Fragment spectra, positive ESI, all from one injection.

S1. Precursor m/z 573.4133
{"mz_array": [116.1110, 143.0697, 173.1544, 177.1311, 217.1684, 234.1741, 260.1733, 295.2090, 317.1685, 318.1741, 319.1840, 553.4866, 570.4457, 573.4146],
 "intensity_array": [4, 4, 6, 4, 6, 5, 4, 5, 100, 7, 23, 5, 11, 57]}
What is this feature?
Best ion formula, uncertain: C33H58NaO6+. This scan alone may not settle the call. Much of the strong signal is not assigned to this ion. Retention 527 s.

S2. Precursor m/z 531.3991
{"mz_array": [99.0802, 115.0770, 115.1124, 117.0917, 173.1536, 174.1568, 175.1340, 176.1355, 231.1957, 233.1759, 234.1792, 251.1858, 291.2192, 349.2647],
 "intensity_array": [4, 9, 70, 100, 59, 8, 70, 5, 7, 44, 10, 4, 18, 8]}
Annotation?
Low-mass fragments fit 117.0917 C6H13O2+, 115.1124 C7H15O+. Retention 509 s.

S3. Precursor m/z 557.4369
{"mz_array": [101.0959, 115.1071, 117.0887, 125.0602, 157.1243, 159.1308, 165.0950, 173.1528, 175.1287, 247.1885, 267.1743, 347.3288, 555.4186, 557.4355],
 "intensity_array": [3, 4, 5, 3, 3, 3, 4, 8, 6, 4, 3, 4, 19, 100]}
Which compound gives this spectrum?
Best ion formula, uncertain: C30H62NaO7+. This ion alone may not settle the call. Retention 514 s.

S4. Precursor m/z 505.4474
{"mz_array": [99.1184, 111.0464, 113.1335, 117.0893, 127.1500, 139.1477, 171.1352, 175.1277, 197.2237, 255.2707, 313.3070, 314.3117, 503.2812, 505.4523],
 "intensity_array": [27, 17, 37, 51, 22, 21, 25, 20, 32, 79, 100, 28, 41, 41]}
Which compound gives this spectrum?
Best ion formula, uncertain: C29H61O6+. This scan alone may not settle the call. Retention 528 s.

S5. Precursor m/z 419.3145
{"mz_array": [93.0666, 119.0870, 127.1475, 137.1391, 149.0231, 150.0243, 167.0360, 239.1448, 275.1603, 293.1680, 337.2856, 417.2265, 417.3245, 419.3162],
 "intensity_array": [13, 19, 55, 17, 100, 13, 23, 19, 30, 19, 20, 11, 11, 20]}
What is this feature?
Likely formula C26H42O4 ([M+H]+, ion C26H43O4+). Likely class: Benzene and substituted derivatives. This scan alone may not settle the call. (p = 0.72). Retention 527 s.
Annotated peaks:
- 127.1475: C9H19+
- 149.0231: C8H5O3+
- 337.2856: C25H37+ (loss of CH6O4)
- 419.3162: C26H43O4+ precursor
Structure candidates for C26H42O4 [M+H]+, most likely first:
- Diisononyl phthalate, CC(C)CCCCCCOC(=O)c1ccccc1C(=O)OCCCCCCC(C)C: 0.11
- Bis(3,5,5-trimethylhexyl) phthalate, CC(CCOC(=O)c1ccccc1C(=O)OCCC(C)CC(C)(C)C)CC(C)(C)C: 0.04
- Octyl decyl phthalate, CCCCCCCCCCOC(=O)c1ccccc1C(=O)OCCCCCCCC: 0.04
- Dinonyl phthalate, CCCCCCCCCOC(=O)c1ccccc1C(=O)OCCCCCCCCC: 0.03
- bis(4,5,5-trimethylhexyl) benzene-1,2-dicarboxylate, CC(CCCOC(=O)c1ccccc1C(=O)OCCCC(C)C(C)(C)C)C(C)(C)C: 0.03
- not listed: 0.75

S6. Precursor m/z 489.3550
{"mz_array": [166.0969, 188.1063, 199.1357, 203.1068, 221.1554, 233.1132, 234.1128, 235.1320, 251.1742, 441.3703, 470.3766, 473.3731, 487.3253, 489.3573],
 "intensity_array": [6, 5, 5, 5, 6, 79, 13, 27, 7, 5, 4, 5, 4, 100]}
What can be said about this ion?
Best ion formula, uncertain: C30H49O5+. This scan alone may not settle the call. Retention 505 s.

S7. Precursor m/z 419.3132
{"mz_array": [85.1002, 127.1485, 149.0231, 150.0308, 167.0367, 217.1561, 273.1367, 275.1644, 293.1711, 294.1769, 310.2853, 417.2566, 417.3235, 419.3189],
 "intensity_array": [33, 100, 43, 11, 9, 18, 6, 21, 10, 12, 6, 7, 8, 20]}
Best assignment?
Tentatively Diisononyl phthalate, CC(C)CCCCCCOC(=O)c1ccccc1C(=O)OCCCCCCC(C)C or a related isomer (C26H42O4, [M+H]+). Likely class: Benzene and substituted derivatives. (p = 0.61). Retention 522 s.
Annotated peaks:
- 85.1002: C6H13+
- 127.1485: C9H19+
- 149.0231: C8H5O3+
- 275.1644: C17H23O3+ (loss of C9H20O)
- 419.3189: C26H43O4+ precursor
Structure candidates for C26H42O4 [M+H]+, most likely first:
- Diisononyl phthalate, CC(C)CCCCCCOC(=O)c1ccccc1C(=O)OCCCCCCC(C)C: 0.42
- Bis(3,5,5-trimethylhexyl) phthalate, CC(CCOC(=O)c1ccccc1C(=O)OCCC(C)CC(C)(C)C)CC(C)(C)C: 0.06
- Di(2,6-dimethyl-4-heptyl) phthalate, CC(C)CC(CC(C)C)OC(=O)c1ccccc1C(=O)OC(CC(C)C)CC(C)C: 0.03
- bis(4,6-dimethylheptyl) benzene-1,2-dicarboxylate, CC(C)CC(C)CCCOC(=O)c1ccccc1C(=O)OCCCC(C)CC(C)C: 0.03
- not listed: 0.46

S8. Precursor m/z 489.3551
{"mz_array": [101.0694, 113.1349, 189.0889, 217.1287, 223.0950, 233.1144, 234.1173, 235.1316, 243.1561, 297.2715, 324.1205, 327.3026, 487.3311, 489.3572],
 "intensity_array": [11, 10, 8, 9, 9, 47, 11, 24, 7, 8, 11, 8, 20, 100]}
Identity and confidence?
Best ion formula, uncertain: C30H49O5+. This scan alone may not settle the call. Retention 506 s.

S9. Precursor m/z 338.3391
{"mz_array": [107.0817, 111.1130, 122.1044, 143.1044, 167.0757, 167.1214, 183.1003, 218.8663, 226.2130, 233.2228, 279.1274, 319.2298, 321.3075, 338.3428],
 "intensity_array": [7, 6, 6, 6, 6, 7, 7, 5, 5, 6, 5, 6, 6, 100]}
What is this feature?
The ion is C22H44NO+. This scan alone may not settle the call. Retention 523 s.

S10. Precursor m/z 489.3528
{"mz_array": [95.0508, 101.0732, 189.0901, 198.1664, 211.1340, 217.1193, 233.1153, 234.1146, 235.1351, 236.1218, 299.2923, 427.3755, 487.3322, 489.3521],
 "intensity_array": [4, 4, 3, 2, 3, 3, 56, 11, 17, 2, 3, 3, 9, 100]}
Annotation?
Best ion formula, uncertain: C30H49O5+. This scan alone may not settle the call. (p = 0.79). Retention 503 s.
Annotated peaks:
- 189.0901: C12H13O2+
- 211.1340: C12H19O3+
- 233.1153: C14H17O3+
- 299.2923: C19H39O2+ (loss of C11H10O3)
- 489.3521: C30H49O5+ precursor

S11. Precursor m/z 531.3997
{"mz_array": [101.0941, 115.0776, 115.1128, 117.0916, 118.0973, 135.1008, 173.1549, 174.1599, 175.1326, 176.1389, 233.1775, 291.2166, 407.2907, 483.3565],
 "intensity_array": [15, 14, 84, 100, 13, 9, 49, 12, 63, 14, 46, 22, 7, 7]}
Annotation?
Low-mass fragments fit 135.1008 C6H15O3+, 117.0916 C6H13O2+, 115.1128 C7H15O+. Retention 511 s.

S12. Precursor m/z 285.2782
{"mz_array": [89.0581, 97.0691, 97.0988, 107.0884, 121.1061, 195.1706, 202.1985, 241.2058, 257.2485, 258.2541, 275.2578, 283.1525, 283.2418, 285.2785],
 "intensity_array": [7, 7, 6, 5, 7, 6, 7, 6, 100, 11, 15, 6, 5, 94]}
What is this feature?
Tentatively ethyl hexadecanoate, CCCCCCCCCCCCCCCC(=O)OCC or a related isomer (C18H36O2, [M+H]+). Likely class: Fatty Acyls. This scan alone may not settle the call. (p = 0.59). Retention 527 s.
Annotated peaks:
- 257.2485: C16H33O2+ (loss of C2H4)
- 285.2785: C18H37O2+ precursor
Structure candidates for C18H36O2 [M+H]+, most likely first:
- ethyl hexadecanoate, CCCCCCCCCCCCCCCC(=O)OCC: 0.27
- stearic acid, CCCCCCCCCCCCCCCCCC(=O)O: 0.07
- not listed: 0.66

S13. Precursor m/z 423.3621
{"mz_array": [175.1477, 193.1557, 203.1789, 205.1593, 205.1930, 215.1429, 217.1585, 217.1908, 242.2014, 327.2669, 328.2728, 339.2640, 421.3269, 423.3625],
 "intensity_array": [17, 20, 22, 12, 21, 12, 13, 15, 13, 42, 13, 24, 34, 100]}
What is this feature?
Best ion formula, uncertain: C30H47O+. Retention 506 s.

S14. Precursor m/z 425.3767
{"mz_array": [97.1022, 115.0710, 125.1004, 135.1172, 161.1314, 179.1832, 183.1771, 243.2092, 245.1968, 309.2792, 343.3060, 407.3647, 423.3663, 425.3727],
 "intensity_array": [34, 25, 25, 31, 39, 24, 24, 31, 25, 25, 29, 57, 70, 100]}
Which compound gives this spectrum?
Losses from the precursor: H2O to 407.3647. Low-mass fragments fit 135.1172 C10H15+, 97.1022 C7H13+. Retention 502 s.

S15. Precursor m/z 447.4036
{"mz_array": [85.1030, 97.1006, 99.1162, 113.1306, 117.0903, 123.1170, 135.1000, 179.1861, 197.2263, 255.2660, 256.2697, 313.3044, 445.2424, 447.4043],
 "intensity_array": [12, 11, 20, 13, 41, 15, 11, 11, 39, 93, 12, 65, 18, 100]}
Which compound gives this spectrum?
Best ion formula, uncertain: C26H55O5+. (p = 0.58). Retention 516 s.
Annotated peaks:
- 97.1006: C7H13+
- 99.1162: C7H15+
- 117.0903: C6H13O2+
- 123.1170: C9H15+
- 197.2263: C14H29+
- 255.2660: C17H35O+ (loss of C9H20O4)
- 447.4043: C26H55O5+ precursor
Structure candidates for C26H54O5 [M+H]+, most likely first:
- CCCCCCCCCCC(CCC)OC(C)COC(C)COC(C)COC(C)CO: 0.14
- 2-[2-[2-(2-octadecoxyethoxy)ethoxy]ethoxy]ethanol, CCCCCCCCCCCCCCCCCCOCCOCCOCCOCCO: 0.04
- 3-(1,2-dihydroxytridecan-3-yloxy)tridecane-1,2-diol, CCCCCCCCCCC(OC(CCCCCCCCCC)C(O)CO)C(O)CO: 0.03
- not listed: 0.79

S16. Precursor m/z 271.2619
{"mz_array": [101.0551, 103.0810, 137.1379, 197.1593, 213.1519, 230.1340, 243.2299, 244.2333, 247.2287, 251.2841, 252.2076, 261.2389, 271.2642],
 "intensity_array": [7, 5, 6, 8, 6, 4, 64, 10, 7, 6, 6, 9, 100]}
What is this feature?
Tentatively the lipid FA 15:0 ethyl ester (C17H34O2, [M+H]+). This scan alone may not settle the call. (p = 0.60). Retention 512 s.
Annotated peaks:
- 243.2299: C15H31O2+ (loss of C2H4)
- 271.2642: C17H35O2+ precursor

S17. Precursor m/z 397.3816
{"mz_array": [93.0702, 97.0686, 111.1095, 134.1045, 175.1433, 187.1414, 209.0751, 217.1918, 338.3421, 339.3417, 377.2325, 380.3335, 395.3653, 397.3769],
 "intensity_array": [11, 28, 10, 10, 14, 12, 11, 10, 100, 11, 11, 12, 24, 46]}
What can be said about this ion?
Best ion formula, uncertain: C29H49+. This scan alone may not settle the call. Much of the strong signal is not assigned to this ion. Retention 502 s.

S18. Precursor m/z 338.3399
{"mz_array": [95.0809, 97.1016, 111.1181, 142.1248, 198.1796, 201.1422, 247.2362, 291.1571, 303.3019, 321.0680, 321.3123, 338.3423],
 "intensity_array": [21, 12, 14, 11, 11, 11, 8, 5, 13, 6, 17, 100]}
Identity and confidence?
The ion is C22H44NO+. Retention 513 s.

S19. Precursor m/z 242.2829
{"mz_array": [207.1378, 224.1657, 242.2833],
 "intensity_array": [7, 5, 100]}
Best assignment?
The ion is C16H36N+. This scan alone may not settle the call. Retention 516 s.

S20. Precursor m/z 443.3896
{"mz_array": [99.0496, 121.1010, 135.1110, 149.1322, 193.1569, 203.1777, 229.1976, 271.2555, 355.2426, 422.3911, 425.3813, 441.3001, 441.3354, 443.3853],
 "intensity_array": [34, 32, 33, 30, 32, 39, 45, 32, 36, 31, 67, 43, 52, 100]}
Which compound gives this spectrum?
Best ion formula, uncertain: C30H51O2+. Much of the strong signal is not assigned to this ion. Retention 527 s.

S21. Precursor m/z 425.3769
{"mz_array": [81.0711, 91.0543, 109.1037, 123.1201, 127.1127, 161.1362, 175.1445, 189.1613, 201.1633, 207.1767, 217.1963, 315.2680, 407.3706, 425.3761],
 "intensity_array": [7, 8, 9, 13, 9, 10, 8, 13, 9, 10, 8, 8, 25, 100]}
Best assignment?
The ion is C30H49O+. Retention 524 s.

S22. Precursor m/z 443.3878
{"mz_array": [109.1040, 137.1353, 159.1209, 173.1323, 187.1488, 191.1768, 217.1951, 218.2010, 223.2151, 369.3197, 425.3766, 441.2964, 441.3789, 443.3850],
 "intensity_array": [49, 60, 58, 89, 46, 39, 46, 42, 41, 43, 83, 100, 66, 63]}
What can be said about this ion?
The ion is C30H51O2+. Much of the strong signal is not assigned to this ion. Retention 523 s.

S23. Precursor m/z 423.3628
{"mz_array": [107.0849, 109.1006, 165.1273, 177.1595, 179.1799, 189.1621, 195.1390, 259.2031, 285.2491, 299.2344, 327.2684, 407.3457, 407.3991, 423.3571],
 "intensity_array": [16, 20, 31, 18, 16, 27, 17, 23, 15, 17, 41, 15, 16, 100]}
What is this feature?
Ranked ion formulas (unconfirmed): C30H47O+ 0.62. Assuming C30H47O+: assigned ions: 327.2684 C23H35O+, 299.2344 C21H31O+, 259.2031 C18H27O+, 189.1621 C14H21+, 179.1799 C13H23+, 165.1273 C11H17O+, 109.1006 C8H13+, 107.0849 C8H11+. Retention 507 s.

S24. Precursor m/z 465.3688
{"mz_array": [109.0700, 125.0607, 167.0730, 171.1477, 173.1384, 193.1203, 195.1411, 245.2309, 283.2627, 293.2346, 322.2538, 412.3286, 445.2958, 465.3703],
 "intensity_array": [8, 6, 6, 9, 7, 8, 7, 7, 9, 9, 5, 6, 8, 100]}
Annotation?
The ion is C30H50NaO2+. This ion alone may not settle the call. Retention 524 s.

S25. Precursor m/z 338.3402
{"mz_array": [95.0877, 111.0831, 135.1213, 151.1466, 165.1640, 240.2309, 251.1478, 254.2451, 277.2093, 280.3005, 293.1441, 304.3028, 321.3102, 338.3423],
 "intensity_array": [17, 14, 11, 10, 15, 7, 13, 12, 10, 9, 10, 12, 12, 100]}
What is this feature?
The ion is C22H44NO+. This scan alone may not settle the call. Retention 514 s.

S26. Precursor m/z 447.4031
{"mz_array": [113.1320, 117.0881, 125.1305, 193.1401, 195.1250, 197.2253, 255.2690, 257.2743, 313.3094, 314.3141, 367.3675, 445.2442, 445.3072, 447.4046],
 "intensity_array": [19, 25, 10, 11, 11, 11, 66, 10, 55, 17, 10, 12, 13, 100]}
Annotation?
Likely formula C26H54O5 ([M+H]+, ion C26H55O5+). This scan alone may not settle the call. (p = 0.78). Retention 517 s.
Annotated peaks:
- 113.1320: C8H17+
- 197.2253: C14H29+
- 255.2690: C17H35O+ (loss of C9H20O4)
- 313.3094: C20H41O2+ (loss of C6H14O3)
- 447.4046: C26H55O5+ precursor
Structure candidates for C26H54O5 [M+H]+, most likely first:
- 2-[2-[2-(2-octadecoxyethoxy)ethoxy]ethoxy]ethanol, CCCCCCCCCCCCCCCCCCOCCOCCOCCOCCO: 0.27
- 1-[2-[2-[2-(2-octoxyethoxy)ethoxy]ethoxy]ethoxy]decane, CCCCCCCCCCOCCOCCOCCOCCOCCCCCCCC: 0.04
- 1-[2-[2-[2-(2-hexoxyethoxy)ethoxy]ethoxy]ethoxy]dodecane, CCCCCCCCCCCCOCCOCCOCCOCCOCCCCCC: 0.03
- 1-[2-[2-[2-(2-pentoxyethoxy)ethoxy]ethoxy]ethoxy]tridecane, CCCCCCCCCCCCCOCCOCCOCCOCCOCCCCC: 0.03
- not listed: 0.63

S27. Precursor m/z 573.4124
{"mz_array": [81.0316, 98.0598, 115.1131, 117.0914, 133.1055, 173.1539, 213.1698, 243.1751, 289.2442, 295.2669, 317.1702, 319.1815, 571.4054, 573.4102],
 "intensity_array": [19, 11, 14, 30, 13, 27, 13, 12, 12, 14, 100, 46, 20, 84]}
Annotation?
Best ion formula, uncertain: C33H58NaO6+. This scan alone may not settle the call. (p = 0.74). Retention 526 s.
Annotated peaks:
- 81.0316: C3H6NaO+
- 117.0914: C6H13O2+
- 173.1539: C10H21O2+
- 243.1751: C17H23O+
- 317.1702: C17H26NaO4+

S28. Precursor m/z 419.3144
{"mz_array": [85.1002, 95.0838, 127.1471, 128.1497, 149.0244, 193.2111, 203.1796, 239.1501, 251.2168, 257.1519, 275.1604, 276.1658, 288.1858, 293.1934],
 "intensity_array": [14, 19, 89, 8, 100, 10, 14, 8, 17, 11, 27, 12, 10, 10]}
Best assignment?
Likely formula C26H42O4 ([M+H]+, ion C26H43O4+). Likely class: Benzene and substituted derivatives. (p = 0.77). Retention 525 s.
Annotated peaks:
- 85.1002: C6H13+
- 127.1471: C9H19+
- 149.0244: C8H5O3+
- 203.1796: C15H23+
Structure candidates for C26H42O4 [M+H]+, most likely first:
- Diisononyl phthalate, CC(C)CCCCCCOC(=O)c1ccccc1C(=O)OCCCCCCC(C)C: 0.12
- Bis(3,5,5-trimethylhexyl) phthalate, CC(CCOC(=O)c1ccccc1C(=O)OCCC(C)CC(C)(C)C)CC(C)(C)C: 0.05
- Octyl decyl phthalate, CCCCCCCCCCOC(=O)c1ccccc1C(=O)OCCCCCCCC: 0.04
- Dinonyl phthalate, CCCCCCCCCOC(=O)c1ccccc1C(=O)OCCCCCCCCC: 0.03
- bis(4,5,5-trimethylhexyl) benzene-1,2-dicarboxylate, CC(CCCOC(=O)c1ccccc1C(=O)OCCCC(C)C(C)(C)C)C(C)(C)C: 0.03
- not listed: 0.73

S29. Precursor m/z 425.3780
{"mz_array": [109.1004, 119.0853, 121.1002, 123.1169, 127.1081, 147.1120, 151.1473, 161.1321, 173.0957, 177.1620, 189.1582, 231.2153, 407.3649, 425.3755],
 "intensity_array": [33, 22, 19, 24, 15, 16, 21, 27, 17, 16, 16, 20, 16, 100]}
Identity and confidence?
The ion is C30H49O+. Retention 523 s.

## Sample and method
Sample origin: Homo sapiens
Mass spectrometer: maXis
Study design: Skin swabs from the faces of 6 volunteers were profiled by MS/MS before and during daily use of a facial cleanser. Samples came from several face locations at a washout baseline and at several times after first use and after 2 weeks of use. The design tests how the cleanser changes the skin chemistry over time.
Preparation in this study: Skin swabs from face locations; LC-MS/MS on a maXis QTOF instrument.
Run details: treatment: Colgate facial cleanser; time: day 1, 24 hours after first use; material: facial skin swab
Title: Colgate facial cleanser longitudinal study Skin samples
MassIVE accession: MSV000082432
